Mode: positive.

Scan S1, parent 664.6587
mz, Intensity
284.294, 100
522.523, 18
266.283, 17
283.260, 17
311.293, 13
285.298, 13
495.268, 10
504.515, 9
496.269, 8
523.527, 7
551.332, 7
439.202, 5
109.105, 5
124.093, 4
A weak lead: Cer 43:1;O2, C43H85NO3, [M+H]+. RT = 613 s.
Assigned peaks: 522.523 C34H68NO2+; 504.515 C34H66NO+; 311.293 C20H39O2+; 284.294 C18H38NO+; 266.283 C18H36N+

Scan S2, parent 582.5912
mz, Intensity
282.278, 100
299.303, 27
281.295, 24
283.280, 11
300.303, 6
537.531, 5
[M+NH4]+ of C36H72N2O2; probably N-[2-(hexadecanoylamino)ethyl]octadecanamide, CCCCCCCCCCCCCCCCCC(=O)NCCNC(=O)CCCCCCCCCCCCCCC or a near isomer. RT = 629 s.
Candidates for C36H72N2O2 [M+NH4]+, with the chance of each: N-[2-(hexadecanoylamino)ethyl]octadecanamide, CCCCCCCCCCCCCCCCCC(=O)NCCNC(=O)CCCCCCCCCCCCCCC (0.71); not listed (0.29)
Assigned peaks: 300.303 C17H38N3O+; 282.278 C18H36NO+; 281.295 C18H37N2+

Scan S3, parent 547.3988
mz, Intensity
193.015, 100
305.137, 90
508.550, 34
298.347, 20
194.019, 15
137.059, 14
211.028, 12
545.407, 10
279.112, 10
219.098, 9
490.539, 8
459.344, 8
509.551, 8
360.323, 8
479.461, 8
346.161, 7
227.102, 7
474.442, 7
Ion C33H55O6+, likely [M+H]+ of C33H54O6; structure open. Class: Benzene and substituted derivatives. RT = 590 s.
Candidates for C33H54O6 [M+H]+, with the chance of each: trioctyl benzene-1,2,4-tricarboxylate, CCCCCCCCOC(=O)c1ccc(C(=O)OCCCCCCCC)c(C(=O)OCCCCCCCC)c1 (0.30); Tris(2-ethylhexyl)trimellitate, CCCCC(CC)COC(=O)c1ccc(C(=O)OCC(CC)CCCC)c(C(=O)OCC(CC)CCCC)c1 (0.22); not listed (0.48)
Assigned peaks: 459.344 C29H47O4+ loss of C4H8O2; 305.137 C17H21O5+; 193.015 C9H5O5+; 137.059 C8H9O2+

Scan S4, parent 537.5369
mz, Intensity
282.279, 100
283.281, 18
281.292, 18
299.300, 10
Tentatively N-[2-(hexadecanoylamino)ethyl]hexadecanamide, CCCCCCCCCCCCCCCC(=O)NCCNC(=O)CCCCCCCCCCCCCCC or a related isomer (C34H68N2O2, [M+H]+). Class: Fatty Acyls. This scan alone may not settle the call. RT = 624 s.
Candidates for C34H68N2O2 [M+H]+, with the chance of each: N-[2-(hexadecanoylamino)ethyl]hexadecanamide, CCCCCCCCCCCCCCCC(=O)NCCNC(=O)CCCCCCCCCCCCCCC (0.59); not listed (0.41)
Assigned peaks: 282.279 C18H36NO+

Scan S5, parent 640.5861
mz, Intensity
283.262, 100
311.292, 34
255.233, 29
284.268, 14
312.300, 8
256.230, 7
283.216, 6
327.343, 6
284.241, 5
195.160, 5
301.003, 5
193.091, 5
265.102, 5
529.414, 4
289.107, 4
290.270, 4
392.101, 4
Tentative composition C39H78NO5+. RT = 650 s.
Assigned peaks: 290.270 C16H36NO3+; 284.241 C20H30N+; 283.262 C18H35O2+; 255.233 C16H31O2+

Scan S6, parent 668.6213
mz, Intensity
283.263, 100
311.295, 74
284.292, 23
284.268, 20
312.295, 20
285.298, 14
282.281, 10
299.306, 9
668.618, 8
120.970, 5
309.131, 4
Tentative composition C41H82NO5+. RT = 630 s.
Assigned peaks: 668.618 C41H82NO5+ precursor; 311.295 C20H39O2+; 283.263 C18H35O2+; 282.281 C18H36NO+

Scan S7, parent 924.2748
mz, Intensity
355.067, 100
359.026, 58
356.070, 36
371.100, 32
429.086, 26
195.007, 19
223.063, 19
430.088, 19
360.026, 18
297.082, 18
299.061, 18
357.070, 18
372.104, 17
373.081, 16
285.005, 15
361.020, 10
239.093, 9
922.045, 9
Likely siloxane background ion. RT = 595 s

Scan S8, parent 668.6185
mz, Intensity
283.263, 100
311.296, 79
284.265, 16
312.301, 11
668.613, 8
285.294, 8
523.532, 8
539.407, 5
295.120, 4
Tentative composition C41H82NO5+. RT = 598 s.
Assigned peaks: 668.613 C41H82NO5+ precursor; 311.296 C20H39O2+; 283.263 C18H35O2+

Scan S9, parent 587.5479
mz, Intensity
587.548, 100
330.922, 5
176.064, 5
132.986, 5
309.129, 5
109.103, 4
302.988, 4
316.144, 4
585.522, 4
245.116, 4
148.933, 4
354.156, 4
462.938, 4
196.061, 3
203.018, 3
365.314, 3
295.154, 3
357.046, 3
Ion formula C36H72N2NaO2+; adduct and structure open. This ion alone may not settle the call. RT = 684 s

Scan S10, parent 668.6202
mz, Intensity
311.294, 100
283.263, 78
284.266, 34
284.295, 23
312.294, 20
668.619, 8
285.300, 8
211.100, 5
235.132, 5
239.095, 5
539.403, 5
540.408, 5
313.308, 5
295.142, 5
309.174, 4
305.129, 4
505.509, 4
Tentative composition C41H82NO5+. RT = 596 s.
Assigned peaks: 668.619 C41H82NO5+ precursor; 311.294 C20H39O2+; 284.295 C18H38NO+; 283.263 C18H35O2+; 235.132 C14H19O3+

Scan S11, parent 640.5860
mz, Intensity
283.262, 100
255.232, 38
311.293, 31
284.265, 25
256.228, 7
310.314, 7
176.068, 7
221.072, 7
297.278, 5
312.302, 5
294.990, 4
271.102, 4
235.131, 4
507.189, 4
Tentative composition C39H78NO5+. RT = 683 s.
Assigned peaks: 311.293 C20H39O2+; 297.278 C19H37O2+; 283.262 C18H35O2+; 256.228 C15H30NO2+; 255.232 C16H31O2+

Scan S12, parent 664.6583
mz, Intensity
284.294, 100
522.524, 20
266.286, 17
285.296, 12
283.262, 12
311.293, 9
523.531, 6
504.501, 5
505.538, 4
A weak lead: Cer 43:1;O2, C43H85NO3, [M+H]+. RT = 612 s.
Assigned peaks: 522.524 C34H68NO2+; 505.538 C35H69O+; 311.293 C20H39O2+; 284.294 C18H38NO+; 283.262 C18H35O2+; 266.286 C18H36N+

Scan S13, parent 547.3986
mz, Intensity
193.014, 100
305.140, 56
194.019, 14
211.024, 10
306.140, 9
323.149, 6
Ion C33H55O6+, likely [M+H]+ of C33H54O6; structure open. Class: Benzene and substituted derivatives. RT = 588 s.
Candidates for C33H54O6 [M+H]+, with the chance of each: Tris(2-ethylhexyl)trimellitate, CCCCC(CC)COC(=O)c1ccc(C(=O)OCC(CC)CCCC)c(C(=O)OCC(CC)CCCC)c1 (0.27); trioctyl benzene-1,2,4-tricarboxylate, CCCCCCCCOC(=O)c1ccc(C(=O)OCCCCCCCC)c(C(=O)OCCCCCCCC)c1 (0.19); tris(6-methylheptyl) benzene-1,2,4-tricarboxylate, CC(C)CCCCCOC(=O)c1ccc(C(=O)OCCCCCC(C)C)c(C(=O)OCCCCCC(C)C)c1 (0.05); trioctan-2-yl benzene-1,2,4-tricarboxylate, CCCCCCC(C)OC(=O)c1ccc(C(=O)OC(C)CCCCCC)c(C(=O)OC(C)CCCCCC)c1 (0.04); not listed (0.45)
Assigned peaks: 323.149 C17H23O6+; 305.140 C17H21O5+; 211.024 C9H7O6+; 193.014 C9H5O5+

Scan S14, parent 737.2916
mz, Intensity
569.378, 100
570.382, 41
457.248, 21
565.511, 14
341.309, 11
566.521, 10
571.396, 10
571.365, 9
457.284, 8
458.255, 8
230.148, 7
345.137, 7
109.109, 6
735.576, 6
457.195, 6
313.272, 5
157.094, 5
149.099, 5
Not annotated. RT = 588 s

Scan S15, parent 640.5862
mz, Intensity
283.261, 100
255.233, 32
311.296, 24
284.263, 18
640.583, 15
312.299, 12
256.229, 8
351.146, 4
Ion formula C39H78NO5+; adduct and structure open. RT = 716 s

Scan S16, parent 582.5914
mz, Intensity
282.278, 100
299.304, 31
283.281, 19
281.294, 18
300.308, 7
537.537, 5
Ion C36H76N3O2+, likely [M+NH4]+ of C36H72N2O2; structure open. RT = 628 s.
Candidates for C36H72N2O2 [M+NH4]+, with the chance of each: N-[2-(hexadecanoylamino)ethyl]octadecanamide, CCCCCCCCCCCCCCCCCC(=O)NCCNC(=O)CCCCCCCCCCCCCCC (0.48); not listed (0.52)
Assigned peaks: 537.537 C34H69N2O2+ loss of C2H7N; 299.304 C18H39N2O+; 282.278 C18H36NO+; 281.294 C18H37N2+

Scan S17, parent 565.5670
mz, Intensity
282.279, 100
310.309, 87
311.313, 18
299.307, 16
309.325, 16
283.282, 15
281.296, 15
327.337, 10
[M+H]+ of C36H72N2O2; probably N-[2-(hexadecanoylamino)ethyl]octadecanamide, CCCCCCCCCCCCCCCCCC(=O)NCCNC(=O)CCCCCCCCCCCCCCC or a near isomer. Class: Fatty Acyls. RT = 690 s.
Candidates for C36H72N2O2 [M+H]+, with the chance of each: N-[2-(hexadecanoylamino)ethyl]octadecanamide, CCCCCCCCCCCCCCCCCC(=O)NCCNC(=O)CCCCCCCCCCCCCCC (0.73); not listed (0.27)
Assigned peaks: 327.337 C20H43N2O+; 310.309 C20H40NO+; 309.325 C20H41N2+; 299.307 C18H39N2O+; 282.279 C18H36NO+; 281.296 C18H37N2+

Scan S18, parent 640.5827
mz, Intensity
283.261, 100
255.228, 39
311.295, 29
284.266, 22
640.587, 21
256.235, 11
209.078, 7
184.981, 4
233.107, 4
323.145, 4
Tentative composition C39H78NO5+. RT = 682 s.
Assigned peaks: 640.587 C39H78NO5+ precursor; 311.295 C20H39O2+; 283.261 C18H35O2+

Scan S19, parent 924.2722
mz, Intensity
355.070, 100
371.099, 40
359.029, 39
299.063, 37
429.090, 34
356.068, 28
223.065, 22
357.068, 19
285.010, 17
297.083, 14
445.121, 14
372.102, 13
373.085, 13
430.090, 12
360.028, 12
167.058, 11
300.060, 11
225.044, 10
Likely siloxane background ion. RT = 592 s

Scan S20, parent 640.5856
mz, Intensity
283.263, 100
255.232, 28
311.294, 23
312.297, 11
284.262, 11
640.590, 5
Tentative composition C39H78NO5+. RT = 714 s.
Assigned peaks: 640.590 C39H78NO5+ precursor; 311.294 C20H39O2+; 283.263 C18H35O2+; 255.232 C16H31O2+

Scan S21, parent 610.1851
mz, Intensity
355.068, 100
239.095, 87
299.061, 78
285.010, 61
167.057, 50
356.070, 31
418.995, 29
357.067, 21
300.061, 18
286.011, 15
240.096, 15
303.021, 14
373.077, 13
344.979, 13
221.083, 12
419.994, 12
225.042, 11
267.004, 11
Likely siloxane background ion. RT = 606 s

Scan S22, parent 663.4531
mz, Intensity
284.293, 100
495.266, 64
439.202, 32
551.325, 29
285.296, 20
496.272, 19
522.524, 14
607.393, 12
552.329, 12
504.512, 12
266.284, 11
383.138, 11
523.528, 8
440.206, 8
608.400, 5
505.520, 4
Ion C42H64O4P+, likely [M+H]+ of C42H63O4P; structure open. Much of the strong signal is not assigned to this ion. RT = 618 s

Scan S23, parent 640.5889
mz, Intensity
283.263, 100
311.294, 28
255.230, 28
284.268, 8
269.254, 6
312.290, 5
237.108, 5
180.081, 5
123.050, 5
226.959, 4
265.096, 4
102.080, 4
Tentative composition C39H78NO5+. RT = 645 s.
Assigned peaks: 312.290 C19H38NO2+; 311.294 C20H39O2+; 283.263 C18H35O2+

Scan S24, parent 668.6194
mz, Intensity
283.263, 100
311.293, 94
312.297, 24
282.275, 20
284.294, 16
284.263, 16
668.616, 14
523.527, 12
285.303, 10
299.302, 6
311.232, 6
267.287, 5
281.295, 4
Tentative composition C41H82NO5+. RT = 629 s.
Assigned peaks: 668.616 C41H82NO5+ precursor; 523.527 C38H67+; 311.293 C20H39O2+; 284.294 C18H38NO+; 283.263 C18H35O2+

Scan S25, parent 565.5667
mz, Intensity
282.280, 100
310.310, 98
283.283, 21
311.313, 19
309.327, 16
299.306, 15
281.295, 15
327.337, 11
[M+H]+ of C36H72N2O2; probably N-[2-(hexadecanoylamino)ethyl]octadecanamide, CCCCCCCCCCCCCCCCCC(=O)NCCNC(=O)CCCCCCCCCCCCCCC or a near isomer. Class: Fatty Acyls. RT = 691 s.
Candidates for C36H72N2O2 [M+H]+, with the chance of each: N-[2-(hexadecanoylamino)ethyl]octadecanamide, CCCCCCCCCCCCCCCCCC(=O)NCCNC(=O)CCCCCCCCCCCCCCC (0.73); not listed (0.27)
Assigned peaks: 327.337 C20H43N2O+; 310.310 C20H40NO+; 309.327 C20H41N2+; 299.306 C18H39N2O+; 282.280 C18H36NO+; 281.295 C18H37N2+

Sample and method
Mass spectrometer: maXis
Sample metadata: run type: blank
Project: Morphotypes of Bacillus subtilis EA-CB0015
